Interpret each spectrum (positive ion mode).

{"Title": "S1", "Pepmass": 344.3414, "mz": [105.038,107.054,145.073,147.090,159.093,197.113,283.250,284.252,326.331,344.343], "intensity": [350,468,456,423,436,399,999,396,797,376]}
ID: Losses from the precursor: H2O to 326.331. RT = 6.2 min

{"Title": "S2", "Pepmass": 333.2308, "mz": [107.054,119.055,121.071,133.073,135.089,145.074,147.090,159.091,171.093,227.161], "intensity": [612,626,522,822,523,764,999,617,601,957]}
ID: Unknown. RT = 6.2 min

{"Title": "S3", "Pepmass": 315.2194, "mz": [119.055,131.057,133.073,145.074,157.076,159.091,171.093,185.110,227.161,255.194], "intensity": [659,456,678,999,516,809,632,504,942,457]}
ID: By mass alone: 157.076 C10H9N2+. RT = 6.2 min

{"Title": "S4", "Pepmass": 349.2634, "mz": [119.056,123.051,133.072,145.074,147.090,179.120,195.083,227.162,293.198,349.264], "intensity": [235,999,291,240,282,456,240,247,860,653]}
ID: Not annotated. RT = 6.2 min

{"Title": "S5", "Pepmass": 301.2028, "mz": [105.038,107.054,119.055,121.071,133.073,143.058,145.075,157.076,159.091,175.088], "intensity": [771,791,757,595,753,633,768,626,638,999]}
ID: By mass alone: 157.076 C10H9N2+. RT = 6.3 min

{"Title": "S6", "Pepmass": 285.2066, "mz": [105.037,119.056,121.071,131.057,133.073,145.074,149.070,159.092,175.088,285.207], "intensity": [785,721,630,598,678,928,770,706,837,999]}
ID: No confident match or formula. RT = 6.4 min

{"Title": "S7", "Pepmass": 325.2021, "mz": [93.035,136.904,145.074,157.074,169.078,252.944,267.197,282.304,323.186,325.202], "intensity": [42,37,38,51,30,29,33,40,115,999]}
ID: No confident match or formula. RT = 6.4 min

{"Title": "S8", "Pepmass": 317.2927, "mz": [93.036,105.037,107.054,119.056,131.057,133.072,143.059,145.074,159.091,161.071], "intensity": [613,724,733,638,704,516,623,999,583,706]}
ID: No annotation. RT = 6.6 min

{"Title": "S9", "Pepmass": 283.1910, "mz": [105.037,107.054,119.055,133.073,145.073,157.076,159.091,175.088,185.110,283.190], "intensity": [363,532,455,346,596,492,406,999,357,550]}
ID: By mass alone: 157.076 C10H9N2+. RT = 6.6 min

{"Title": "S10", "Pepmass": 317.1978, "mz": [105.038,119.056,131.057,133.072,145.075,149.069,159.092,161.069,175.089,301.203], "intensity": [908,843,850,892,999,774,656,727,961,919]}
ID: Unknown. RT = 6.7 min

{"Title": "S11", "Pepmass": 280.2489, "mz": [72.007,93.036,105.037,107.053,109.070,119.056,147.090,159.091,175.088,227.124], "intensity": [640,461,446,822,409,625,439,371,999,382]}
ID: Unknown. RT = 6.8 min

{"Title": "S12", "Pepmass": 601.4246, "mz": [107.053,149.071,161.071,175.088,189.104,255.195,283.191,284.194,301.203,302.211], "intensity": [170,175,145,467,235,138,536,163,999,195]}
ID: No annotation. RT = 6.8 min

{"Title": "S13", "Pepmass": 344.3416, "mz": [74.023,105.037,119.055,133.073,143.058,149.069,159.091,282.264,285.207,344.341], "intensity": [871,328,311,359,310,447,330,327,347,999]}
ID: Unknown. RT = 6.8 min

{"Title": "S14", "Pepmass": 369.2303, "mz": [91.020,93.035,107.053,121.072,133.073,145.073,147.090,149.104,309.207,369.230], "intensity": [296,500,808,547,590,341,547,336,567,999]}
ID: No confident match or formula. RT = 6.8 min

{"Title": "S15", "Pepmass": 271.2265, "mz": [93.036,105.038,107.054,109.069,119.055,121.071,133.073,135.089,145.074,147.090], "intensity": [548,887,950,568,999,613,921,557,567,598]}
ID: Unassigned. RT = 6.8 min

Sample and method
Sample origin: Sarcophyton glaucum
Acquired on: maXis
This injection: strain: S. glaucum clade D; method: C18 reverse phase, ESI positive, maXis; latitude and longitude as deposited: 7.70 N, 134.56 E; material: soft coral crude extract; extract: dichloromethane-methanol (1:1)
Dataset: Sarcophyton coral samples from Palau
Keywords: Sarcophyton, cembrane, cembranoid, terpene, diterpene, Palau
